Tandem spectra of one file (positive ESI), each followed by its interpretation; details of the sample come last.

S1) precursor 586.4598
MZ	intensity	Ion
109.1006	11	C8H13+
131.0855	12	C10H11+
137.1357	12
153.0934	35
154.0928	11
159.1168	12	C12H15+
207.1069	10
301.1800	11
303.1610	10
319.1909	18
331.2263	14
411.3639	100	C29H47O+
412.3695	41
583.4507	11
Interpretation: Tentative composition C40H60NO2+. A better scan would help confirm this. It comes off at 8.9 min.

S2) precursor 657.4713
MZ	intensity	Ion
109.1016	3
151.1114	3
291.1589	4
317.1711	3
363.2562	3
399.2152	4
401.2308	100	C22H34NaO5+
402.2327	21
403.2411	6
411.3619	17
412.3664	9
413.3697	4
655.4530	4
657.4709	33	C38H66NaO7+ precursor
Interpretation: Likely formula C38H66O7 ([M+Na]+, ion C38H66NaO7+). A better scan would help confirm this. It comes off at 9.0 min.

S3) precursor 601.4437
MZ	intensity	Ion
153.0911	1
183.1010	1
227.1292	1
315.1570	5
316.1608	2
317.0925	1
317.1729	100	C19H25O4+
318.1768	20
319.1847	2
345.2054	3
397.3722	2
599.4249	4
599.4880	1
601.4435	19	C37H61O6+ precursor
Interpretation: Tentative composition C37H61O6+. A better scan would help confirm this. It comes off at 9.0 min.

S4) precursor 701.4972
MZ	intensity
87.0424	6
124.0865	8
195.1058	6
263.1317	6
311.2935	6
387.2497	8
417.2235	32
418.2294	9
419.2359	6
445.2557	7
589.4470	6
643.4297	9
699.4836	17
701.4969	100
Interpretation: Small ions: 124.0865 C6H10N3+. No confident formula. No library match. It comes off at 9.1 min.

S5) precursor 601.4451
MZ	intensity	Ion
81.0704	2
107.0491	2
157.1028	2
315.1577	6	C19H23O4+
316.1598	2
317.1734	100	C19H25O4+
318.1770	17
319.1864	4
393.3532	1
411.3632	93	C29H47O+
412.3661	31
413.3706	5
599.4272	3
601.4435	19	C37H61O6+ precursor
Interpretation: Tentative composition C37H61O6+. A better scan would help confirm this. It comes off at 9.1 min.

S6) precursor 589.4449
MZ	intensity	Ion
100.0733	6
137.1024	7
213.1677	7
249.1130	9	C14H17O4+
277.1407	7
305.1732	93	C18H25O4+
306.1773	29
311.2549	8
313.2749	8	C19H37O3+
333.1980	7
586.4464	10
587.4436	14
587.5474	10
589.4436	100	C36H61O6+ precursor
Interpretation: Tentative composition C36H61O6+. A better scan would help confirm this. It comes off at 9.2 min.

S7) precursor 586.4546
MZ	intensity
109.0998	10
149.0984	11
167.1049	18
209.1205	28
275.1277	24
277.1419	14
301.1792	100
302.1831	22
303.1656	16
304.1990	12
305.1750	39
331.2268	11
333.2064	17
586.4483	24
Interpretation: No confident formula. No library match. It comes off at 9.2 min.

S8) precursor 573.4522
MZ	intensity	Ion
95.0852	3
119.0838	3
125.0933	3
145.1031	3
261.1482	88	C16H21O3+
262.1505	21
263.1251	3
263.1545	3
275.1620	4
287.1586	4
411.3630	100	C29H47O+
412.3674	37
413.3698	12
573.4507	34	C36H61O5+ precursor
Interpretation: Tentative composition C36H61O5+. A better scan would help confirm this. It comes off at 9.2 min.

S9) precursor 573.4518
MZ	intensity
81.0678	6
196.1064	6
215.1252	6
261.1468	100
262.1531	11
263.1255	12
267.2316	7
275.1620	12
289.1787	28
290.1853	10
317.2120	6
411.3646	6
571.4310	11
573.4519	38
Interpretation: Tentative composition C36H61O5+. A better scan would help confirm this. It comes off at 9.2 min.

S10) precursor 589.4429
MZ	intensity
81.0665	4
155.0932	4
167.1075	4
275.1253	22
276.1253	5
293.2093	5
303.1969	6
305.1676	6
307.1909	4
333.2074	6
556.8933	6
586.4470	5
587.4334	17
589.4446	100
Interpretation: Tentative composition C36H61O6+. A better scan would help confirm this. It comes off at 9.3 min.

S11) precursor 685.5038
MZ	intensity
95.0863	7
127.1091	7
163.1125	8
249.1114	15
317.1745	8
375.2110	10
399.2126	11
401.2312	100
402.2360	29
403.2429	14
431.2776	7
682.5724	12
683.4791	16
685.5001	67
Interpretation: Small ions: 163.1125 C11H15O+, 95.0863 C7H11+. No confident formula. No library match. It comes off at 9.3 min.

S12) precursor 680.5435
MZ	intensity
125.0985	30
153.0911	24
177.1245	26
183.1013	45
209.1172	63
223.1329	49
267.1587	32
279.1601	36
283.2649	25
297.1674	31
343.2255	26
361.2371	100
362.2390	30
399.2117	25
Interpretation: No confident formula. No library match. It comes off at 9.3 min.

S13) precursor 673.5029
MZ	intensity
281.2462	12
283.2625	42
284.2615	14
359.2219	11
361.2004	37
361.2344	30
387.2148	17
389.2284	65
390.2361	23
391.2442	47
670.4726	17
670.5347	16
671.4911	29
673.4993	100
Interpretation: No confident formula. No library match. It comes off at 9.4 min.

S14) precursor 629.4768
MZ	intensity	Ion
101.0599	2
121.1023	2
283.2648	5	C18H35O2+
313.2720	4
315.1575	2
317.1740	100
318.1768	17
319.1826	2
345.2059	5
347.2209	2
375.2464	3
559.4327	2
627.4645	4
629.4763	23	C37H66NaO6+ precursor
Interpretation: Tentative composition C37H66NaO6+. Another ion of the same compound would help confirm this. It comes off at 9.4 min.

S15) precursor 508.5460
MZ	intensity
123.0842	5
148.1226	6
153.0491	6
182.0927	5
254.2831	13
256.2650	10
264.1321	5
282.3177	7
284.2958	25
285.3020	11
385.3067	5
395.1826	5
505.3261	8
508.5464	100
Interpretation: Tentative composition C34H70NO+. It comes off at 9.4 min.

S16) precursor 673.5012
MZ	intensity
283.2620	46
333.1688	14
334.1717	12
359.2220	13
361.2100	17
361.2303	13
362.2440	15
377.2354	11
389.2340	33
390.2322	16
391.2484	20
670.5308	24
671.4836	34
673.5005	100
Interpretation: No confident formula. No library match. It comes off at 9.4 min.

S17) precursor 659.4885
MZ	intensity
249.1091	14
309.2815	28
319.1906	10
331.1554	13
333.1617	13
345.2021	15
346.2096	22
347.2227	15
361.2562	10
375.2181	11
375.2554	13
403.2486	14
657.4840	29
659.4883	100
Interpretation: Tentative composition C40H67O7+. A better scan would help confirm this. It comes off at 9.4 min.

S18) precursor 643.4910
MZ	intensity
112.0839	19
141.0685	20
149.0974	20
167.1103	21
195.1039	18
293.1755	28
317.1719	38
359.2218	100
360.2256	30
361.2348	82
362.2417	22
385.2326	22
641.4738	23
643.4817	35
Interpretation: No confident formula. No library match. It comes off at 9.4 min.

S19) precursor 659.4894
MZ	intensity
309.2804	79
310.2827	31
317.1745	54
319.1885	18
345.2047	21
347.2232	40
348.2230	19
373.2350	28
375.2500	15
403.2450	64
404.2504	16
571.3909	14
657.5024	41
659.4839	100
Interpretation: Tentative composition C40H67O7+. A better scan would help confirm this. It comes off at 9.5 min.

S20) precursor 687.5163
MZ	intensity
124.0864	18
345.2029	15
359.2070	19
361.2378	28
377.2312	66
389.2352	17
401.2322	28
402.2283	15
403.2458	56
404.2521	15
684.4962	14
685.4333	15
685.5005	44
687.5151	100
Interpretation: Tentative composition C42H71O7+. A better scan would help confirm this. It comes off at 9.6 min.

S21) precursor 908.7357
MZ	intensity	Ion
151.1109	2
167.1060	3
255.2324	13	C16H31O2+
256.2387	3
281.2536	2
283.2634	100	C18H35O2+
284.2667	19
285.2687	2
311.2975	6
312.2989	2
327.2900	4
415.3396	2
537.3951	2
908.7438	8	C50H102NO12+ precursor
Interpretation: Likely formula C50H98O12 ([M+NH4]+, ion C50H102NO12+). It comes off at 9.6 min.
Candidates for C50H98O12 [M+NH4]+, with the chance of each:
- CCCCCCCCCCCCCCCC(=O)OCCOCCOCCOCCOCCOCCOCCOCCOCCOC(=O)CCCCCCCCCCCCCCC 48%
- not listed 52%

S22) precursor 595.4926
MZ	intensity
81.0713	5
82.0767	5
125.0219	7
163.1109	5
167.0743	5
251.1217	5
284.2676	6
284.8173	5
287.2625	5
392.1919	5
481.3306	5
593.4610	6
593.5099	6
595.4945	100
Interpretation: Tentative composition C36H67O6+. It comes off at 9.9 min.

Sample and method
Sample origin: Homo sapiens
MS platform: maXis
Run details: time: lab visit; material: face skin swab; treatment: immunosuppressant therapy after organ transplant; side: Left; extract: methanol 100%; method: reverse phase C18, ESI positive, maXis Impact HD; clinical group: transplant recipients, chronic illness
Project: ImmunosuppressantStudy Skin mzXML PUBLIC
